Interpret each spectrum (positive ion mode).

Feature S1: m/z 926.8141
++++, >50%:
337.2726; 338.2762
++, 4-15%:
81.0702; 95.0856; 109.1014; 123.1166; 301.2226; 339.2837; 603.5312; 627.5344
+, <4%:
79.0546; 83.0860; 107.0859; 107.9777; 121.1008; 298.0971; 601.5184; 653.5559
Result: Composition C59H108NO6+; not identified further. A better scan would help confirm this. RT = 5.1 min Energy setting: 25.

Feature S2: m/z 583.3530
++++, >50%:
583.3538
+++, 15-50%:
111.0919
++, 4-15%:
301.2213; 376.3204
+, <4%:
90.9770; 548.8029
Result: Ion C29H56KN2O5S+, likely [M+K]+ of C29H56N2O5S; structure open. Class: Fatty Acyls. This ion alone may not settle the call. RT = 5.1 min Energy setting: 25.
Peak formulas, by exact mass: 583.3538: C29H56KN2O5S+ precursor; 376.3204: C24H42NO2+; 301.2213: C17H33O2S+; 111.0919: C6H11N2+

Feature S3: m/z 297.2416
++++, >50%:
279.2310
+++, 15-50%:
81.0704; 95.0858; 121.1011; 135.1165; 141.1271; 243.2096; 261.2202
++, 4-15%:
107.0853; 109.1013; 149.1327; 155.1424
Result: Composition C18H33O3+; not identified further. RT = 5.2 min Energy setting: 25.
Peak formulas, by exact mass: 155.1424: C10H19O+; 149.1327: C11H17+; 141.1271: C9H17O+; 135.1165: C10H15+; 121.1011: C9H13+; 109.1013: C8H13+; 107.0853: C8H11+; 95.0858: C7H11+; 81.0704: C6H9+

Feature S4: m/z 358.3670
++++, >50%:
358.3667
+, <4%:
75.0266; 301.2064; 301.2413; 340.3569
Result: Best ion formula, uncertain: C22H48NO2+. RT = 5.2 min Energy setting: 25.

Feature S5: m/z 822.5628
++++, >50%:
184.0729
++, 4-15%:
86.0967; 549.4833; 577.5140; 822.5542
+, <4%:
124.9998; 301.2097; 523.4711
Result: Likely the lipid PC 38:6;O (C46H80NO9P, [M+H]+). RT = 5.2 min Energy setting: 25.
Peak formulas, by exact mass: 184.0729: C5H15NO4P+; 86.0967: C5H12N+

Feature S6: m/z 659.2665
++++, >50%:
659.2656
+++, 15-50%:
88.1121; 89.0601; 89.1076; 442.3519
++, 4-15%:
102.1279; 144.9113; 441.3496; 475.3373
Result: Best ion formula, uncertain: C33H50KO7P2+. This ion alone may not settle the call. RT = 5.2 min Energy setting: 25.

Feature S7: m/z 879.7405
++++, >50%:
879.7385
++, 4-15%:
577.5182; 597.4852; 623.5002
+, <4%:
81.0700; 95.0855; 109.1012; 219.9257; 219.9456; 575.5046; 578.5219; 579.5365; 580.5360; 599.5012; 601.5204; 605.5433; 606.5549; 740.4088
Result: Fragments with one fitting formula: 109.1012 C8H13+, 95.0855 C7H11+, 81.0700 C6H9+. RT = 5.2 min Energy setting: 25.

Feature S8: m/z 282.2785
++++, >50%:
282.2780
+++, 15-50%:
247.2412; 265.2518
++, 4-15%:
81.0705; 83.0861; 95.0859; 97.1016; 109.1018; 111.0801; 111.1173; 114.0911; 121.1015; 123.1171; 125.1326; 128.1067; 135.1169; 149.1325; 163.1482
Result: Neutral losses: NH3 to 265.2518. Fragments with one fitting formula: 125.1326 C9H17+, 123.1171 C9H15+, 111.1173 C8H15+, 109.1018 C8H13+, 97.1016 C7H13+, 95.0859 C7H11+, 83.0861 C6H11+, 81.0705 C6H9+. RT = 5.2 min Energy setting: 25.

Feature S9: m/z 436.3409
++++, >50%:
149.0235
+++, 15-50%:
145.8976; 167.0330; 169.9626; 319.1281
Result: Composition C26H46NO4+; not identified further. RT = 5.2 min Energy setting: 25.

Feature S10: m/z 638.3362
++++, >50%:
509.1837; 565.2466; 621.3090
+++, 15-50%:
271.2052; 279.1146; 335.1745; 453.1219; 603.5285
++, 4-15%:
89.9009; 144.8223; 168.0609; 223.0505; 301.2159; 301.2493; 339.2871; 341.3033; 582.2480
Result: Best ion formula, uncertain: C33H54NO7P2+. RT = 5.2 min Energy setting: 25.
Structure candidates for C33H50O7P2 [M+NH4]+, most likely first: CC(C)(C)c1ccc(OP2OCC3(CO2)COP(=O)(Oc2ccc(C(C)(C)C)cc2C(C)(C)C)OC3)c(C(C)(C)C)c1 (0.39); not listed (0.61)
Peak formulas, by exact mass: 621.3090: C33H51O7P2+; 565.2466: C29H43O7P2+; 453.1219: C21H27O7P2+; 335.1745: C12H33O6P2+; 301.2159: C20H29O2+; 279.1146: C15H20O3P+; 271.2052: C19H27O+; 223.0505: C4H17O6P2+

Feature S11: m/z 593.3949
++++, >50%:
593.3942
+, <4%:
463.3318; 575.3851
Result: Ion C31H58N2NaO5S+, likely [M+Na]+ of C31H58N2O5S; structure open. This ion alone may not settle the call. RT = 5.2 min Energy setting: 25.
Peak formulas, by exact mass: 593.3942: C31H58N2NaO5S+ precursor; 575.3851: C31H56N2NaO4S+

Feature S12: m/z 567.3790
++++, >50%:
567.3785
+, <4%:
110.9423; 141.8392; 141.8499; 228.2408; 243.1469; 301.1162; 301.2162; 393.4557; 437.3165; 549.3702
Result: Composition C29H56N2NaO5S+; not identified further. This ion alone may not settle the call. RT = 5.2 min Energy setting: 25.

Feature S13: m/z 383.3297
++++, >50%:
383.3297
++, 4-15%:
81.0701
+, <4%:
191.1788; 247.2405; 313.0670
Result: Best ion formula, uncertain: C27H43O+. Class: Steroids and steroid derivatives. RT = 5.2 min Energy setting: 25.
Structure candidates for C27H42O [M+H]+, most likely first: 3,5-cholestadien-7-one, CC(C)CCCC(C)C1CCC2C3C(=O)C=C4C=CCCC4(C)C3CCC12C (0.33); not listed (0.67)
Peak formulas, by exact mass: 383.3297: C27H43O+ precursor; 191.1788: C14H23+; 81.0701: C6H9+

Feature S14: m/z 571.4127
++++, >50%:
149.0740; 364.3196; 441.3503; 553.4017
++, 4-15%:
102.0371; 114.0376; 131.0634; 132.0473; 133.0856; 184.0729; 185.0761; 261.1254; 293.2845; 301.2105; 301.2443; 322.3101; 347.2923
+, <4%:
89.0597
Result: Ion C31H59N2O5S+, likely [M+H]+ of C31H58N2O5S; structure open. RT = 5.3 min Energy setting: 25.
Structure candidates for C31H58N2O5S [M+H]+, most likely first: CCCCCCCCC=CCCCCCCCCCC(=O)SCCNC(=O)CCNC(=O)C(O)C(C)(C)CO (in silico) (0.16); not listed (0.84)
Peak formulas, by exact mass: 347.2923: C18H39N2O4+; 322.3101: C21H40NO+; 293.2845: C20H37O+; 184.0729: C9H12O4+•; 149.0740: C5H13N2OS+; 132.0473: C5H10NOS+; 131.0634: C5H11N2S+; 114.0376: C5H8NS+; 102.0371: C4H8NS+

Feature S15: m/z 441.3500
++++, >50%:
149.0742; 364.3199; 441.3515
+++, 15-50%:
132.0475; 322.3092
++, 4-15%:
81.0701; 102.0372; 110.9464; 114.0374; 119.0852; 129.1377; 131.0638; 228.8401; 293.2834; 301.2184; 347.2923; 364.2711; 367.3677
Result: Best ion formula, uncertain: C25H49N2O2S+. RT = 5.3 min Energy setting: 25.

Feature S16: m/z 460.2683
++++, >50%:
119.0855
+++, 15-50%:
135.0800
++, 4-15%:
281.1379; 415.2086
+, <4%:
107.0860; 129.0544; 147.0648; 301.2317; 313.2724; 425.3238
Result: Ranked ion formulas (unconfirmed): C26H38NO6+ (70% of fragment height). Assuming C26H38NO6+: main product ions: 281.1379 C15H21O5+, 135.0800 C9H11O+, 119.0855 C9H11+. RT = 5.3 min Energy setting: 25.

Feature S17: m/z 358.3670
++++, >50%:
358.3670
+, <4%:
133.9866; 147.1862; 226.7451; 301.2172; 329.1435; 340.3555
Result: Composition C22H48NO2+; not identified further. A better scan would help confirm this. RT = 5.3 min Energy setting: 25.

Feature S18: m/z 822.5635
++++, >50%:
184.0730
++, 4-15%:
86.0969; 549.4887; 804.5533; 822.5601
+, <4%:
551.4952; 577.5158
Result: Likely the lipid PC 38:6;O (C46H80NO9P, [M+H]+). RT = 5.3 min Energy setting: 25.
Peak formulas, by exact mass: 822.5601: C46H81NO9P+ precursor; 804.5533: C46H79NO8P+; 549.4887: C35H65O4+; 184.0730: C5H15NO4P+; 86.0969: C5H12N+

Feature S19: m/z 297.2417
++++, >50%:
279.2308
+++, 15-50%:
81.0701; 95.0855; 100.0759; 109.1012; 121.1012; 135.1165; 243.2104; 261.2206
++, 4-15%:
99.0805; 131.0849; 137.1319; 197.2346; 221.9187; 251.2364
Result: Composition C18H33O3+; not identified further. RT = 5.3 min Energy setting: 25.
Peak formulas, by exact mass: 261.2206: C18H29O+; 251.2364: C17H31O+; 243.2104: C18H27+; 137.1319: C10H17+; 135.1165: C10H15+; 131.0849: C10H11+; 121.1012: C9H13+; 109.1012: C8H13+; 99.0805: C6H11O+; 95.0855: C7H11+; 81.0701: C6H9+

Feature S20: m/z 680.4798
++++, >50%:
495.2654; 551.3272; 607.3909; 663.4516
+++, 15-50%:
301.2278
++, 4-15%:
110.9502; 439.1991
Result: Likely Tris(2,4-di-tert-butylphenyl)phosphate, CC(C)(C)c1ccc(OP(=O)(Oc2ccc(C(C)(C)C)cc2C(C)(C)C)Oc2ccc(C(C)(C)C)cc2C(C)(C)C)c(C(C)(C)C)c1 or a close isomer (C42H63O4P, [M+NH4]+). Class: Organic phosphoric acids and derivatives. RT = 5.3 min Energy setting: 25.
Structure candidates for C42H63O4P [M+NH4]+, most likely first: Tris(2,4-di-tert-butylphenyl)phosphate, CC(C)(C)c1ccc(OP(=O)(Oc2ccc(C(C)(C)C)cc2C(C)(C)C)Oc2ccc(C(C)(C)C)cc2C(C)(C)C)c(C(C)(C)C)c1 (0.36); tris(3,5-ditert-butylphenyl) phosphate, CC(C)(C)c1cc(OP(=O)(Oc2cc(C(C)(C)C)cc(C(C)(C)C)c2)Oc2cc(C(C)(C)C)cc(C(C)(C)C)c2)cc(C(C)(C)C)c1 (0.04); not listed (0.60)
Peak formulas, by exact mass: 607.3909: C38H56O4P+; 551.3272: C34H48O4P+; 495.2654: C30H40O4P+

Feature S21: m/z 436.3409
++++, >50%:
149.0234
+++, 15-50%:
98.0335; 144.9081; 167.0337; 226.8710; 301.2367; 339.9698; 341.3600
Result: Best ion formula, uncertain: C26H46NO4+. Class: Benzene and substituted derivatives. RT = 5.3 min Energy setting: 25.
Structure candidates for C26H42O4 [M+NH4]+, most likely first: Dinonyl phthalate, CCCCCCCCCOC(=O)c1ccccc1C(=O)OCCCCCCCCC (0.16); 2-octadecoxycarbonylbenzoic acid, CCCCCCCCCCCCCCCCCCOC(=O)c1ccccc1C(=O)O (0.07); Octyl decyl phthalate, CCCCCCCCCCOC(=O)c1ccccc1C(=O)OCCCCCCCC (0.06); bis(2-ethylheptyl) benzene-1,2-dicarboxylate, CCCCCC(CC)COC(=O)c1ccccc1C(=O)OCC(CC)CCCCC (0.06); not listed (0.65)
Peak formulas, by exact mass: 301.2367: C17H33O4+; 167.0337: C8H7O4+; 149.0234: C8H5O3+

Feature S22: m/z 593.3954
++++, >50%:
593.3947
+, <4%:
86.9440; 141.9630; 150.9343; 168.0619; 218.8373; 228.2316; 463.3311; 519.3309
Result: Best ion formula, uncertain: C31H58N2NaO5S+. This ion alone may not settle the call. RT = 5.3 min Energy setting: 25.

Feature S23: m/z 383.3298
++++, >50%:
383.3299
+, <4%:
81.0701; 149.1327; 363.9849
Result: Best ion formula, uncertain: C27H43O+. RT = 5.3 min Energy setting: 25.
Structure candidates for C27H42O [M+H]+, most likely first: 3,5-cholestadien-7-one, CC(C)CCCC(C)C1CCC2C3C(=O)C=C4C=CCCC4(C)C3CCC12C (0.30); CC(C)CCCC(C)C1CCC2C3CCC4=CC(=O)C=CC4(C)C3CCC12C (0.05); CC(C)CCCC(C)C1CCC2C3CC=C4C(=O)C=CCC4(C)C3CCC12C (0.03); not listed (0.62)
Peak formulas, by exact mass: 383.3299: C27H43O+ precursor; 149.1327: C11H17+; 81.0701: C6H9+

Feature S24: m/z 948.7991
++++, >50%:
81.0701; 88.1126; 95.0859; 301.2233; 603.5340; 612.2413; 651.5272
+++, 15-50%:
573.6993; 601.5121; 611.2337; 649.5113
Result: Best ion formula, uncertain: C61H106NO6+. RT = 5.4 min Energy setting: 25.

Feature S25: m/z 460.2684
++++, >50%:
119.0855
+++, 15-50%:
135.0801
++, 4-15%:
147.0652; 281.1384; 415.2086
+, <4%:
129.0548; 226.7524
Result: Ranked ion formulas (unconfirmed): C26H38NO6+ (73% of fragment height). Assuming C26H38NO6+: main product ions: 281.1384 C15H21O5+, 147.0652 C6H11O4+, 135.0801 C9H11O+, 119.0855 C9H11+. RT = 5.4 min Energy setting: 25.

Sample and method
Species: Mus musculus
MS platform: Thermo Q Exactive Plus Orbitrap
Treatment: 24 h fasting then N-acetylcysteine
Material: liver
Time: 3 h NAC
Genotype: wild type
Method: positive mode, reversed phase C18
Run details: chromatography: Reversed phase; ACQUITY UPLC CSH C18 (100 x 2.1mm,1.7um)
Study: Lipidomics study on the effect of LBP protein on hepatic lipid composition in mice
